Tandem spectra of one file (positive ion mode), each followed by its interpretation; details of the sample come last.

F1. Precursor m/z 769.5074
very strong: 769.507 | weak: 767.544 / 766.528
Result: Ion formula C40H74NaO12+; adduct and structure open. Another ion of the same compound would help confirm this. tR 7.7 min.

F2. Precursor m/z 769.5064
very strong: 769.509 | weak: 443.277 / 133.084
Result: Ion formula probably C40H74NaO12+. Another ion of the same compound would help confirm this. tR 7.6 min.

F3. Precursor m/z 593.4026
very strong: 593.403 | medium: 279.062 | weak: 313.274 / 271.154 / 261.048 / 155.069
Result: Ion formula probably C32H58NaO8+. Another ion of the same compound would help confirm this. tR 7.6 min.

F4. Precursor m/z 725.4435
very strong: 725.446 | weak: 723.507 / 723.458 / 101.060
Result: Ion formula C37H66NaO12+; adduct and structure open. Another ion of the same compound would help confirm this. tR 7.3 min.

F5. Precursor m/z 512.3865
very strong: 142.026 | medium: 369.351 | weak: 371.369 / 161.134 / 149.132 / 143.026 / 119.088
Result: Ion C29H55NO4P+, likely [M+H]+ of C29H54NO4P; structure open. Estimated probability 0.80. tR 8.2 min.
Annotated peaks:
142.026 C2H9NO4P+
369.351 C27H45+
Ranked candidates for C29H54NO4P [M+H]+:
CC(C)CCCC(C)C1CCC2C3CCC4CC(OP(=O)(O)OCCN)CCC4(C)C3CCC12C (in silico) (0.16)
not listed (0.84)

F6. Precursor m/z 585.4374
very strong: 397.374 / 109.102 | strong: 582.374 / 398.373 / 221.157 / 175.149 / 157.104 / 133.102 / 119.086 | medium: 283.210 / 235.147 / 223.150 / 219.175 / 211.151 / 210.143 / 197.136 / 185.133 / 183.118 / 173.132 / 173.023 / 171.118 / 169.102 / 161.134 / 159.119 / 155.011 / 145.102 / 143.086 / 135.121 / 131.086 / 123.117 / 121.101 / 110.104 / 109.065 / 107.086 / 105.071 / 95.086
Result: Ion formula probably C34H57N4O4+. tR 8.5 min.

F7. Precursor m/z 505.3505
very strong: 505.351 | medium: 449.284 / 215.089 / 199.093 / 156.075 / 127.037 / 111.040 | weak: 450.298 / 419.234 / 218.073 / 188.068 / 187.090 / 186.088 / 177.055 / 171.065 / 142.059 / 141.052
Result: Ion C28H50NaO6+, likely [M+Na]+ of C28H50O6; structure open. Estimated probability 0.72. tR 7.6 min.
Annotated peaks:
127.037 C4H8NaO3+
141.052 C5H10NaO3+
171.065 C8H11O4+
177.055 C10H9O3+
199.093 C8H16NaO4+
215.089 C8H16NaO5+
449.284 C24H42NaO6+
505.351 C28H50NaO6+ (precursor)

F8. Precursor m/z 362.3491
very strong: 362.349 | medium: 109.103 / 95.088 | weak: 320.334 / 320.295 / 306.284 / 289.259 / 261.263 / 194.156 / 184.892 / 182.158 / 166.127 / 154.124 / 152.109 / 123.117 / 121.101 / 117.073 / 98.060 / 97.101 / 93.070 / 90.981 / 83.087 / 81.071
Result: Losses from the precursor: C4H8 to 306.284. By mass alone: 123.117 C9H15+, 121.101 C9H13+, 98.060 C5H8NO+, 97.101 C7H13+, 93.070 C7H9+. tR 8.9 min.

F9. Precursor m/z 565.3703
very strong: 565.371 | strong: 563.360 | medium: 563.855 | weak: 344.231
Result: Ion formula probably C30H54NaO8+. A better scan would help confirm this. tR 7.3 min.

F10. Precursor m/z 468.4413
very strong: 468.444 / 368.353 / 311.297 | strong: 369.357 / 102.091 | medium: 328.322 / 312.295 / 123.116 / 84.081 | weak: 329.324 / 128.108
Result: By mass alone: 123.116 C9H15+, 84.081 C5H10N+. tR 7.5 min.

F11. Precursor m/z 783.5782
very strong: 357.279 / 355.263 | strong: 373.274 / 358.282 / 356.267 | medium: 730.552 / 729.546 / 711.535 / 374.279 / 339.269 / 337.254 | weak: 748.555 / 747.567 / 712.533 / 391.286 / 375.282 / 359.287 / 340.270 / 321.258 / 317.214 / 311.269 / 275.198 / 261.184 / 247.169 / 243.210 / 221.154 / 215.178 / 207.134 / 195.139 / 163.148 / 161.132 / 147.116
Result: Tentatively CC(CCC(=O)O)C1CCC2C3C(O)CC4CC(OC(=O)CCC(C)C5CCC6C7C(O)CC8CC(O)CCC8(C)C7CC(O)C56C)CCC4(C)C3CCC12C or a related isomer (C48H78O8, [M+H]+). Estimated probability 0.51. tR 7.4 min.
Annotated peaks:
221.154 C14H21O2+
355.263 C24H35O2+
357.279 C24H37O2+
373.274 C24H37O3+
711.535 C48H71O4+
729.546 C48H73O5+
Ranked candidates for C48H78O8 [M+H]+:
CC(CCC(=O)O)C1CCC2C3C(O)CC4CC(OC(=O)CCC(C)C5CCC6C7C(O)CC8CC(O)CCC8(C)C7CC(O)C56C)CCC4(C)C3CCC12C (0.24)
CC(CCC(=O)OC1CCC2(C)C(C1)CC(O)C1C2CC(O)C2(C)C(C(C)CCC(=O)O)CCC12)C1CCC2C3CCC4CC(O)CCC4(C)C3CC(O)C12C (0.12)
CC(CCC(=O)OC1CCC2(C)C(C1)CC(O)C1C2CC(O)C2(C)C(C(C)CCC(=O)O)CCC12)C1CCC2C3C(O)CC4CC(O)CCC4(C)C3CCC12C (0.07)
not listed (0.57)

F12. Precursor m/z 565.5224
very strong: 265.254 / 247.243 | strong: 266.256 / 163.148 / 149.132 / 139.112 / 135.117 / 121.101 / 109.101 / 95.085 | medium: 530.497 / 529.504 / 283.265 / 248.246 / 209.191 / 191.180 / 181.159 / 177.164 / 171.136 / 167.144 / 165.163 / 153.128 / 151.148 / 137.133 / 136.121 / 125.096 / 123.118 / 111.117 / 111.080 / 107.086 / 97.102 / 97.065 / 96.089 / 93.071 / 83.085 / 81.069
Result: Ion formula C36H69O4+; adduct and structure open. Estimated probability 1.00. tR 8.3 min.
Annotated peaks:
81.069 C6H9+
83.085 C6H11+
95.085 C7H11+
97.065 C6H9O+
107.086 C8H11+
109.101 C8H13+
111.080 C7H11O+
111.117 C8H15+
121.101 C9H13+
125.096 C8H13O+
135.117 C10H15+
139.112 C9H15O+
149.132 C11H17+
151.148 C11H19+
153.128 C10H17O+
163.148 C12H19+
165.163 C12H21+
177.164 C13H21+
181.159 C12H21O+
191.180 C14H23+

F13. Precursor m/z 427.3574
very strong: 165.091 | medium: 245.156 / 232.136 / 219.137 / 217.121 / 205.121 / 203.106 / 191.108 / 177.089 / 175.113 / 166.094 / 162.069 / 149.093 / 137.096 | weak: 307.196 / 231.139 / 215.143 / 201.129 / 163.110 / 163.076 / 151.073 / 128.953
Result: Ion C29H47O2+, likely [M+H]+ of C29H46O2; structure open. Likely class: Prenol lipids. A better scan would help confirm this. Estimated probability 0.70. tR 8.1 min.
Annotated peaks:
137.096 C9H13O+
163.110 C11H15O+
165.091 C10H13O2+
203.106 C13H15O2+
205.121 C13H17O2+
215.143 C15H19O+
217.121 C14H17O2+
219.137 C14H19O2+
Ranked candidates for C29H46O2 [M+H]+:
CC(C)=CCCC(C)=CCCC(C)CCCC1(C)CCc2c(C)c(O)c(C)c(C)c2O1 (0.30)
CC(C)=CCCC(C)=CCCC(C)=CCCC(C)CCc1c(C)c(O)c(C)c(C)c1O (0.05)
not listed (0.65)

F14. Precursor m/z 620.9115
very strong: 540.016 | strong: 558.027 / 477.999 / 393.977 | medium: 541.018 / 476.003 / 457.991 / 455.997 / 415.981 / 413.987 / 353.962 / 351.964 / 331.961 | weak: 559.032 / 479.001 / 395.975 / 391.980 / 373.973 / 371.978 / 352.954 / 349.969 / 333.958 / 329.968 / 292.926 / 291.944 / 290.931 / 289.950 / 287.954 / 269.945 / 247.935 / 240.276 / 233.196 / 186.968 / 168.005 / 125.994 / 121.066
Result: Reads as inorganic or metal-containing ion. A better scan would help confirm this. Estimated probability 0.70. tR 8.9 min.

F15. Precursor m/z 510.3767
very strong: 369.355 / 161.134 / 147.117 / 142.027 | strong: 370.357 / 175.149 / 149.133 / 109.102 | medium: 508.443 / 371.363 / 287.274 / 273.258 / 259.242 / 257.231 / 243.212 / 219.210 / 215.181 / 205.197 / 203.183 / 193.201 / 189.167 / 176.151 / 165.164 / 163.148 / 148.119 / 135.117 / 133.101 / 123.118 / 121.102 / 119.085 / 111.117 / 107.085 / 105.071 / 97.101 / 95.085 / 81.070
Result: Losses from the precursor: C2H8NO4P to 369.355. By mass alone: 165.164 C12H21+, 163.148 C12H19+, 135.117 C10H15+, 133.101 C10H13+, 119.085 C9H11+, 111.117 C8H15+, 107.085 C8H11+, 97.101 C7H13+, 95.085 C7H11+, 81.070 C6H9+. tR 7.9 min.

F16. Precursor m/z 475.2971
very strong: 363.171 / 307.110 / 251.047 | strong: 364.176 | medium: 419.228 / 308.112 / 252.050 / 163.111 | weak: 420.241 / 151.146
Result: Ion C28H44O4P+, likely [M+H]+ of C28H43O4P; structure open. Likely class: Organic phosphoric acids and derivatives. Estimated probability 0.90. tR 7.8 min.
Annotated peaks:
163.111 C11H15O+
251.047 C12H12O4P+
307.110 C16H20O4P+
363.171 C20H28O4P+
Ranked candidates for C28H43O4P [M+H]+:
bis(2,4-ditert-butylphenyl) hydrogen phosphate, CC(C)(C)c1ccc(OP(=O)(O)Oc2ccc(C(C)(C)C)cc2C(C)(C)C)c(C(C)(C)C)c1 (0.30)
bis(2,6-ditert-butylphenyl) hydrogen phosphate, CC(C)(C)c1cccc(C(C)(C)C)c1OP(=O)(O)Oc1c(C(C)(C)C)cccc1C(C)(C)C (0.07)
CC(C)(C)CC(C)(C)c1ccc(OP(=O)(O)Oc2ccc(C(C)(C)CC(C)(C)C)cc2)cc1 (0.04)
bis(3,5-ditert-butylphenyl) hydrogen phosphate, CC(C)(C)c1cc(OP(=O)(O)Oc2cc(C(C)(C)C)cc(C(C)(C)C)c2)cc(C(C)(C)C)c1 (0.03)
not listed (0.56)

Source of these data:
Organism: Homo sapiens
MS platform: maXis
Preparation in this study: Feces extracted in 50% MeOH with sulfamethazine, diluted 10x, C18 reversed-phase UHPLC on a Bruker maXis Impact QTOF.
Extract: 50% methanol
Treatment: with buffer
Method: C18 RP-UHPLC, Bruker maXis Impact
Material: feces
Clinical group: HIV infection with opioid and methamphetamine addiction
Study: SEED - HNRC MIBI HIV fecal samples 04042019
